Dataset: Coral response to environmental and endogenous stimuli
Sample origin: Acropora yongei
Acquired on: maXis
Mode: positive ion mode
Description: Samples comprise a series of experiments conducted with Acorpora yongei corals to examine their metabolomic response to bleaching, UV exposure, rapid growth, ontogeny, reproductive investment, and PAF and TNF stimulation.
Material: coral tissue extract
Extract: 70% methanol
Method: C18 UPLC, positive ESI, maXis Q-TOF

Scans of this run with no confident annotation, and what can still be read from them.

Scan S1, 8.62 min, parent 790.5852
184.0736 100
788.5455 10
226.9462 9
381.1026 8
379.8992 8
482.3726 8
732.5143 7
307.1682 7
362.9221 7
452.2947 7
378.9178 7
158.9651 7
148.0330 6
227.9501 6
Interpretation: Tentative composition C46H81NO7P+. A better scan would help confirm this. Confidence 0.73.

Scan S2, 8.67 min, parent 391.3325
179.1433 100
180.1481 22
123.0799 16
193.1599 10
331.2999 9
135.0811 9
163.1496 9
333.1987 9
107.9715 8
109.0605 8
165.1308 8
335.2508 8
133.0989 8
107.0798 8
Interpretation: Main product ions: 331.2999 C23H39O+, 193.1599 C13H21O+, 179.1433 C12H19O+, 163.1496 C12H19+, 135.0811 C9H11O+, 123.0799 C8H11O+. Tentative composition C24H43N2O2+. Confidence 0.55.
Structure candidates for C24H42N2O2 [M+H]+, most likely first: CCCCCCCCC(CCC(C)C)CCC(C=CC(=O)O)Nc1ccc[nH]1 (20%); 7-pentyl-4-(1H-pyrrol-2-ylamino)pentadec-2-enoic acid, CCCCCCCCC(CCCCC)CCC(C=CC(=O)O)Nc1ccc[nH]1 (10%); other (70%)

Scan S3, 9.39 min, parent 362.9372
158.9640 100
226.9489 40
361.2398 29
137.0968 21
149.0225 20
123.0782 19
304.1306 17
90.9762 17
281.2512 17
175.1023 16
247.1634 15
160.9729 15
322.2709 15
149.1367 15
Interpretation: Likely inorganic or metal-containing ion. A better scan would help confirm this. Confidence 0.76.

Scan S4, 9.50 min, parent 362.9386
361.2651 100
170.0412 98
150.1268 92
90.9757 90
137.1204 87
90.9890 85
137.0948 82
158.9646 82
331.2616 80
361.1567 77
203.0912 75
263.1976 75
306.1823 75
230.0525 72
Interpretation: Likely inorganic or metal-containing ion. A better scan would help confirm this. Confidence 0.74.

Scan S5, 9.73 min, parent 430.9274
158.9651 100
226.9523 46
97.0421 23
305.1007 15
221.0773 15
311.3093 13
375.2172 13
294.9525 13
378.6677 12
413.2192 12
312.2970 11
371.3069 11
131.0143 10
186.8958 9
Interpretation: Likely inorganic or metal-containing ion. A better scan would help confirm this. Confidence 0.73.

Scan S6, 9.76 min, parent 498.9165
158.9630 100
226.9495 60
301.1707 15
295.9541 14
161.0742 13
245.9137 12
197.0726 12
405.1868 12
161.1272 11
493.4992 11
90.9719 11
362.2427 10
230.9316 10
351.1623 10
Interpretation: Likely inorganic or metal-containing ion. A better scan would help confirm this. Confidence 0.74.

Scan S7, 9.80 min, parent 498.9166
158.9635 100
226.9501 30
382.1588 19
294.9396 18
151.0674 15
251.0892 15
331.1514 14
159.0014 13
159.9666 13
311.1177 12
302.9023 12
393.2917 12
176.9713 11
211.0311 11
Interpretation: Likely inorganic or metal-containing ion. A better scan would help confirm this. Confidence 0.71.

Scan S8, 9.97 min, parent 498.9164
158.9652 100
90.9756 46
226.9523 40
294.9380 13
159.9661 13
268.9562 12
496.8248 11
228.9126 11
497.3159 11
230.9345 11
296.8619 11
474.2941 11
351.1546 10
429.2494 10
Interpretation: Likely inorganic or metal-containing ion. A better scan would help confirm this. Confidence 0.60.

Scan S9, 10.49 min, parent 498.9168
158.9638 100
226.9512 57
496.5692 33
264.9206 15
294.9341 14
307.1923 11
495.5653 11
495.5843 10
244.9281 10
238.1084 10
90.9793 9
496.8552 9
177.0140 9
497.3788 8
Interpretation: Likely inorganic or metal-containing ion. A better scan would help confirm this. Confidence 0.70.

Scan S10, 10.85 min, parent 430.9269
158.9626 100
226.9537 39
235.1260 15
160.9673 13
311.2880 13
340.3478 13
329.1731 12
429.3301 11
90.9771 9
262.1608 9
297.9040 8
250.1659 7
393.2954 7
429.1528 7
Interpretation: Likely inorganic or metal-containing ion. Confidence 0.80.

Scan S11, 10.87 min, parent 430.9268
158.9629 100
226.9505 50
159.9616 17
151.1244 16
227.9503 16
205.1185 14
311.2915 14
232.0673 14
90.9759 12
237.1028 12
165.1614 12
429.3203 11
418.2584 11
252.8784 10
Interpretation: Likely inorganic or metal-containing ion. Confidence 0.80.

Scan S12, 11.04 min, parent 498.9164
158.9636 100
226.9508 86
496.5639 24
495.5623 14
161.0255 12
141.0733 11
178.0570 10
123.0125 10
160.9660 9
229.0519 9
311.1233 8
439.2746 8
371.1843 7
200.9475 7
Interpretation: Likely inorganic or metal-containing ion. A better scan would help confirm this. Confidence 0.77.

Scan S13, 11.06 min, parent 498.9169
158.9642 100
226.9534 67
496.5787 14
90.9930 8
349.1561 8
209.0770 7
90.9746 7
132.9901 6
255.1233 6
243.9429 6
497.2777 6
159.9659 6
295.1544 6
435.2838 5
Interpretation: Likely inorganic or metal-containing ion. Confidence 0.80.

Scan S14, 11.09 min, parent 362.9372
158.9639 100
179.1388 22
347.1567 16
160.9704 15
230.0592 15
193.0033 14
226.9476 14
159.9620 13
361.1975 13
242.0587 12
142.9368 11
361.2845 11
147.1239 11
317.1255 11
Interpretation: Likely inorganic or metal-containing ion. A better scan would help confirm this. Confidence 0.72.

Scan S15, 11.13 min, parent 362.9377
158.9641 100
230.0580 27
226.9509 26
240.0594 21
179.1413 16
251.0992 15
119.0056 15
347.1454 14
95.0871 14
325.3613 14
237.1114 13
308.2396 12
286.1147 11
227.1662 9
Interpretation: Likely inorganic or metal-containing ion. A better scan would help confirm this. Confidence 0.68.

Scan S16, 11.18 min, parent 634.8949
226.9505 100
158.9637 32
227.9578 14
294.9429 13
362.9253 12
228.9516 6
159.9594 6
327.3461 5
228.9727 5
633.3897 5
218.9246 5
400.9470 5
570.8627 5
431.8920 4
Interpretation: Likely inorganic or metal-containing ion. Confidence 0.80.

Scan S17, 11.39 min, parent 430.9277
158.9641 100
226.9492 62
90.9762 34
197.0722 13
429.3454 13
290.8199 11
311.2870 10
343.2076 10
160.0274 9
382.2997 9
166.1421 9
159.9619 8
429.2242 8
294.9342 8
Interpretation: Likely inorganic or metal-containing ion. Confidence 0.80.

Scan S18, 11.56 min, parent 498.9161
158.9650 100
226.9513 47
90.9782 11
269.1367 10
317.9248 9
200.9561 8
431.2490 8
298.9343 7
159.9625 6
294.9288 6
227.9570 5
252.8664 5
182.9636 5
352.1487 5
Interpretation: Likely inorganic or metal-containing ion. Confidence 0.80.

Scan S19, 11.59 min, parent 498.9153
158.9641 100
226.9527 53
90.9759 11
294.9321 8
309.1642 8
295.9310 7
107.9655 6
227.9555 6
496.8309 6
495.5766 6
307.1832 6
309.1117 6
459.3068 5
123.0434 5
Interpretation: Likely inorganic or metal-containing ion. Confidence 0.80.

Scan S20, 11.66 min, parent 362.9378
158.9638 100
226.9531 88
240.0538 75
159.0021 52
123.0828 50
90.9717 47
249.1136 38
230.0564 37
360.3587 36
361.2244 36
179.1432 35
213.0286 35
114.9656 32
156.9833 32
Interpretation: Likely inorganic or metal-containing ion. A better scan would help confirm this. Confidence 0.76.

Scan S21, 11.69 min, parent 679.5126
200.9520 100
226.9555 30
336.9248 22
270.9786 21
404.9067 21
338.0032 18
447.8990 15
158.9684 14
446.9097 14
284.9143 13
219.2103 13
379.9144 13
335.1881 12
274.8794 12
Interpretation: Tentative composition C36H67N6O6+. This spectrum alone may not be enough to confirm it. Some main peaks are unassigned, so the spectrum may be mixed.

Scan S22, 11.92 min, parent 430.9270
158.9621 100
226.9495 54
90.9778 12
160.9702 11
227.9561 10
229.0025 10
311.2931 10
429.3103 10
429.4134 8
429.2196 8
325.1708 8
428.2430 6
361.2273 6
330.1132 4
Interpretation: Likely inorganic or metal-containing ion. Confidence 0.80.

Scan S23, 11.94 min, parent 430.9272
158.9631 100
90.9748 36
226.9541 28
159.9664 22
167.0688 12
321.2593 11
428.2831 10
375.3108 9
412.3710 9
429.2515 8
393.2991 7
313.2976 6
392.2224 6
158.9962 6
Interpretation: Likely inorganic or metal-containing ion. Confidence 0.80.

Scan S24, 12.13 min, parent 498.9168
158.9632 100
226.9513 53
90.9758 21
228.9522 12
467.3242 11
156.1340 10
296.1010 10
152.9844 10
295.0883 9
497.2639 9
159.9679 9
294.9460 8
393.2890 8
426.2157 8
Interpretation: Likely inorganic or metal-containing ion. A better scan would help confirm this. Confidence 0.71.

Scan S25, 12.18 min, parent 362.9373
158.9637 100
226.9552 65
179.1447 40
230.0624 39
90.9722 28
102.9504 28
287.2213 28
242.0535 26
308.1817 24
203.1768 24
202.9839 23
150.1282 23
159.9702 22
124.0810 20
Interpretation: Likely inorganic or metal-containing ion. A better scan would help confirm this. Confidence 0.73.

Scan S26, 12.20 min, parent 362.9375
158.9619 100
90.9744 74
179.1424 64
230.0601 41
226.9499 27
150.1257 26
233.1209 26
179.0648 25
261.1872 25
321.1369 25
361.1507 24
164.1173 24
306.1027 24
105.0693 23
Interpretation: Likely inorganic or metal-containing ion. A better scan would help confirm this. Confidence 0.77.

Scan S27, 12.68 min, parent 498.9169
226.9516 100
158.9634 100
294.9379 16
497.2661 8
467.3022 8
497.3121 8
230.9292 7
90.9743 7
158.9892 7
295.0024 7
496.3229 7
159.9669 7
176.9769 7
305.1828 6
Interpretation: Likely inorganic or metal-containing ion. Confidence 0.80.

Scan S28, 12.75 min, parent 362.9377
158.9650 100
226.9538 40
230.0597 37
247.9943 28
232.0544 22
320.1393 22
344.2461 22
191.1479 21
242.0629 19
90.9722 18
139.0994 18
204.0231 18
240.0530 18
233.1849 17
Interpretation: Likely inorganic or metal-containing ion. A better scan would help confirm this. Confidence 0.74.

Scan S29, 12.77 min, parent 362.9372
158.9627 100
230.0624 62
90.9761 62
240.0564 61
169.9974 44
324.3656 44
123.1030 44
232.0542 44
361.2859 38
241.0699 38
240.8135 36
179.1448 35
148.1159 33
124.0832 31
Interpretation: Likely inorganic or metal-containing ion. A better scan would help confirm this. Confidence 0.77.
